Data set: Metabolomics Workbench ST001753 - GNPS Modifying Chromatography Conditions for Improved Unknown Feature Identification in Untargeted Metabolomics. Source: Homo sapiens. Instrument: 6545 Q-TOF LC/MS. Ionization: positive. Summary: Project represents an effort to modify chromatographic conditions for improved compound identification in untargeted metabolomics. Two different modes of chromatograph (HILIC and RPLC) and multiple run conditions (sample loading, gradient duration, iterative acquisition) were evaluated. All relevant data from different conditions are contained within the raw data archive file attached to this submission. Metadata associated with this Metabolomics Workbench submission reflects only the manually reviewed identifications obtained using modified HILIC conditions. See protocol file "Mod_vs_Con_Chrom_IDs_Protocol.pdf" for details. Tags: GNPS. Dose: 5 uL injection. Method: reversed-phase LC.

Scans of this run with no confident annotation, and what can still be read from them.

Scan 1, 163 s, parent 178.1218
- 91.0538,100 C7H7+ (C4H9NO lost)
- 58.0649,55 C3H8N+ (C8H8O lost)
- 119.0491,54 C8H7O+ (C3H9N lost)
- 178.1214,20 C11H16NO+ precursor
- 59.0728,19
- 75.0305,14
- 132.8947,13
- 81.0451,13
- 56.9644,12
- 114.0479,11
- 98.9762,7
- 93.0179,6
- 136.9989,4
- 92.0573,4
- 118.9341,4
- 85.0607,4
Assignment: C11H16NO+; most likely C11H15NO as [M+H]+. No structure assigned. This scan alone may not settle the call.

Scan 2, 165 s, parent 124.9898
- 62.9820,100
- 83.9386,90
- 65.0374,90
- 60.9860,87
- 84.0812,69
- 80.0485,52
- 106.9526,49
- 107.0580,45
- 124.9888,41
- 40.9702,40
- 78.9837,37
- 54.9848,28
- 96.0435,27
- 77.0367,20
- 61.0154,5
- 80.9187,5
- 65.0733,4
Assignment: Mass differences fit CH2O2 to 78.9837.

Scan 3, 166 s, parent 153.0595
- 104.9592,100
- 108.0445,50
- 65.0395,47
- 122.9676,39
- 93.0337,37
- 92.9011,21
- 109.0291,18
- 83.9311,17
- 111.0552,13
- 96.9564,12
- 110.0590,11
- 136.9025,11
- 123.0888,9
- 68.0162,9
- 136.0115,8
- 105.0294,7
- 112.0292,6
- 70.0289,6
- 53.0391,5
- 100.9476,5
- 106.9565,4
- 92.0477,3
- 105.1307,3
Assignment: Not annotated.

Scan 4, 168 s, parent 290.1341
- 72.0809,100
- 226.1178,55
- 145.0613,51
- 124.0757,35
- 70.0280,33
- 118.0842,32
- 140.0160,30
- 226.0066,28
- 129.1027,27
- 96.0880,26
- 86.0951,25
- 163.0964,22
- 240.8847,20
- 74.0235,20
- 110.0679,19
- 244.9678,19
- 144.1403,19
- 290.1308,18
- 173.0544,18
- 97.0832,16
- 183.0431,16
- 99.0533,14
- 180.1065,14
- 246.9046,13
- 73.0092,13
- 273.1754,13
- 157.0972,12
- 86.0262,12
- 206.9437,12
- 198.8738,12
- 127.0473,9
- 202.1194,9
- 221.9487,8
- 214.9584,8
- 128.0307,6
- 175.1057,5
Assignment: Mass differences fit CH2O2 + H2O to 226.1178. Small ions: 124.0757 C7H10NO+, 86.0951 C5H12N+, 74.0235 C2H4NO2+, 72.0809 C4H10N+, 70.0280 C3H4NO+. Often a marker: 86.0951 (leucine or isoleucine immonium); isomers are possible.

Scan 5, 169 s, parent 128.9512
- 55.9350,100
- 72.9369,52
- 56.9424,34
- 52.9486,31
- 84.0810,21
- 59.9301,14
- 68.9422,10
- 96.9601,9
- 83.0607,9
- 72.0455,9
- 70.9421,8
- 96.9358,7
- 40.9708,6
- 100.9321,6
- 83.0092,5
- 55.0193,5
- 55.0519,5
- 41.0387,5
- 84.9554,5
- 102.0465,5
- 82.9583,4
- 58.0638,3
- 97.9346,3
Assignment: Likely inorganic or metal-containing ion.

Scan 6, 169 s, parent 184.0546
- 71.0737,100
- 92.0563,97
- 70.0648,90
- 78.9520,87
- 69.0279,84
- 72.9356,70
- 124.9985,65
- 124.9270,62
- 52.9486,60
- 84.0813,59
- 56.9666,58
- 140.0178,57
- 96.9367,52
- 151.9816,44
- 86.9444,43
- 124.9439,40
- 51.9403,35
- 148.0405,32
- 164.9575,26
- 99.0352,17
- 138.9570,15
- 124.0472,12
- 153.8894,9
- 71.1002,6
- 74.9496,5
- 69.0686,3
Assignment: Small ions: 84.0813 C5H10N+, 70.0648 C4H8N+. Often a marker: 84.0813 (lysine or pipecolate immonium), 70.0648 (proline immonium); isomers are possible.

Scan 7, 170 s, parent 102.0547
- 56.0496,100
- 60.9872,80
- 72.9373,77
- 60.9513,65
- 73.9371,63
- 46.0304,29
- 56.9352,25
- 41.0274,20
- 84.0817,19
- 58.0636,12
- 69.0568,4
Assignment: C4H8NO2+; most likely C4H7NO2 as [M+H]+. No structure assigned. Some main peaks are unassigned, so the spectrum may be mixed.

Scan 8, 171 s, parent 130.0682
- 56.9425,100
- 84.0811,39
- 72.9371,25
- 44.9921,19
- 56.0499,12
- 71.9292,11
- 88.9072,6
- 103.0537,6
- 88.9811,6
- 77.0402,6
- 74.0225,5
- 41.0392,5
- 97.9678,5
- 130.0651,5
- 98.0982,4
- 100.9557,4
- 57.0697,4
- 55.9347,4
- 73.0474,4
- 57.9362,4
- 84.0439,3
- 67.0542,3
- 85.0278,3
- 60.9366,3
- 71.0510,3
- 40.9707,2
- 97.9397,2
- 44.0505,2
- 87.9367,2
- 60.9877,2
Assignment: Small ions: 84.0811 C5H10N+, 56.0499 C3H6N+, 41.0392 C3H5+. Often a marker: 84.0811 (lysine or pipecolate immonium); isomers are possible.

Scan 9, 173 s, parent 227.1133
- 70.0656,100 C4H8N+ (C5H7N3O3 lost)
- 96.0452,43
- 55.0182,30 C3H3O+ (C6H12N4O2 lost)
- 138.0604,27
- 72.0814,25 C4H10N+ (C5H5N3O3 lost)
- 168.0666,23
- 113.0933,23
- 110.0716,20 C5H8N3+ (C4H7NO3 lost)
- 112.0877,20
- 106.0639,19 C7H8N+ (C2H7N3O3 lost)
- 104.0480,18 C7H6N+ (C2H9N3O3 lost)
- 140.0317,17 C4H4N4O2+•
- 83.9769,17
- 114.0526,16
- 150.0543,16 C8H8NO2+ (CH7N3O lost)
- 156.0777,13
- 53.0377,11 C4H5+ (C5H10N4O3 lost)
- 190.0000,10
- 139.0858,10 C7H11N2O+ (C2H4N2O2 lost)
- 127.9793,10
- 192.0815,9
- 165.0384,8
- 149.0674,8
- 125.0731,8
- 124.0210,7
- 85.0748,7 C4H9N2+ (C5H6N2O3 lost)
- 60.0548,6
- 57.0693,6 C4H9+ (C5H6N4O3 lost)
- 56.0479,4
- 153.9913,4
- 140.0775,4
- 98.0685,4
- 84.0804,3
- 181.1069,3
- 54.0334,2
Assignment: C9H15N4O3+; most likely C9H14N4O3 as [M+H]+. No structure assigned.

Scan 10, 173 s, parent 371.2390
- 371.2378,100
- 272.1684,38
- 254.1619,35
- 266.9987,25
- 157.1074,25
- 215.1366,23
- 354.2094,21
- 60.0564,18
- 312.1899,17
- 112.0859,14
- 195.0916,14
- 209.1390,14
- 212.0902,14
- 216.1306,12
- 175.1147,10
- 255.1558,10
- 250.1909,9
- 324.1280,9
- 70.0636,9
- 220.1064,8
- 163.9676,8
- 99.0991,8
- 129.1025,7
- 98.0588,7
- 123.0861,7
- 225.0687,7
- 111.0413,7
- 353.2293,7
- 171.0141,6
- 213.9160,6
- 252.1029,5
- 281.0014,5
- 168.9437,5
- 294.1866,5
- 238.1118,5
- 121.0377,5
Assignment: Mass differences fit NH3 to 354.2094. Small ions: 129.1025 C6H13N2O+, 70.0636 C4H8N+. Often a marker: 70.0636 (proline immonium); isomers are possible.

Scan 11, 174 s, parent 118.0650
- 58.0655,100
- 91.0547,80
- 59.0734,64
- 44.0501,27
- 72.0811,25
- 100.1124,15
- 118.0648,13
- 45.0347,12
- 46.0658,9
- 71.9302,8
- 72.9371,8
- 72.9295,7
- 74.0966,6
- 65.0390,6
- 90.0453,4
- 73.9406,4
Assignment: Composition C8H8N+; not identified further. This ion alone may not settle the call.

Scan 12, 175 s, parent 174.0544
- 132.0435,100 C8H6NO+ (C2H2O lost)
- 118.0654,84 C8H8N+ (C2O2 lost)
- 174.0530,72 C10H8NO2+ precursor
- 77.0393,50 C6H5+ (C4H3NO2 lost)
- 59.0733,46
- 128.8707,31
- 146.0570,27
- 130.0297,23
- 86.9885,21
- 120.0424,20
- 86.9517,19
- 137.8965,19
- 100.9548,13
- 70.0639,12
- 56.9663,9
- 44.0479,8
- 44.9825,4
- 128.0490,3
- 77.0724,2
- 156.9285,2
- 132.0824,2
Assignment: C10H8NO2+; most likely C10H7NO2 as [M+H]+. No structure assigned.

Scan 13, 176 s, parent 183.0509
- 126.0299,100 C4H4N3O2+ (C2H3NO lost)
- 155.0566,99 C5H7N4O2+ (CO lost)
- 183.0512,65 C6H7N4O3+ precursor
- 152.0095,43
- 43.0300,34
- 98.0353,27
- 96.0190,19 C3H2N3O+ (C3H5NO2 lost)
- 84.9599,15
- 138.9618,14
- 55.0300,13 C2H3N2+ (C4H4N2O3 lost)
- 97.9442,12
- 69.0087,11 C2HN2O+ (C4H6N2O2 lost)
- 106.9546,10
- 93.9729,8
- 124.0144,8 C4H2N3O2+ (C2H5NO lost)
- 82.0655,8
- 120.9493,7
- 69.9505,7
- 70.0399,7
- 113.0798,7
- 97.9652,6
- 127.0620,5
- 141.9390,5
- 72.9376,5
- 137.9642,4
- 124.0440,4
- 111.0268,4
- 140.0488,4
- 98.0649,3
- 70.0634,3
- 96.9354,3
- 128.0454,3
- 71.0601,3
Assignment: Tentatively 1-methyluric acid, Cn1c(=O)[nH]c2[nH]c(=O)[nH]c2c1=O (C6H6N4O3, [M+H]+).
Ranked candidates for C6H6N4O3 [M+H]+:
- 1-methyluric acid, Cn1c(=O)[nH]c2[nH]c(=O)[nH]c2c1=O: 60%
- CN1C(=O)NC(=N)C(=NC=O)C1=O: 17%
- not listed: 23%

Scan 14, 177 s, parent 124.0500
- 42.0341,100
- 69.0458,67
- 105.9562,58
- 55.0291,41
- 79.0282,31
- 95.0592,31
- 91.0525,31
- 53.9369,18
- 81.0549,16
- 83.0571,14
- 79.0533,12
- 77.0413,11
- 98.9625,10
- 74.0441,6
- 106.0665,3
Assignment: C5H6N3O+; most likely C5H5N3O as [M+H]+. No structure assigned.

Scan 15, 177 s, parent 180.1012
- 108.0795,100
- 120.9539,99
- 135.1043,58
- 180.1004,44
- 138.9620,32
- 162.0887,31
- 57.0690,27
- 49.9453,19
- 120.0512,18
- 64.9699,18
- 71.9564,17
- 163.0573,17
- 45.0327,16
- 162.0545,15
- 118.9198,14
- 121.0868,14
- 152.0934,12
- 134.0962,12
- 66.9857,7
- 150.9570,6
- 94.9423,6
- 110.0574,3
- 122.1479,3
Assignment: C10H14NO2+; most likely C10H13NO2 as [M+H]+. No structure assigned.

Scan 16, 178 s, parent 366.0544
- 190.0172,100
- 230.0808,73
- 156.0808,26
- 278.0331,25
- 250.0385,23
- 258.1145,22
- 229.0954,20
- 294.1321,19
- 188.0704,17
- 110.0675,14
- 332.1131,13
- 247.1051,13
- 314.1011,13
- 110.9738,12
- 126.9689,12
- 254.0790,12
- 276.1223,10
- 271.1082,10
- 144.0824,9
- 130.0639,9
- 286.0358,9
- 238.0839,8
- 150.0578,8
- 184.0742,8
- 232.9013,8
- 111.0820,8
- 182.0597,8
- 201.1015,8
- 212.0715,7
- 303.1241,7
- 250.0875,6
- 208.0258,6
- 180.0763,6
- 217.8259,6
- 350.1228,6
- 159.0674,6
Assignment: Small ions: 156.0808 C11H10N+, 130.0639 C9H8N+.
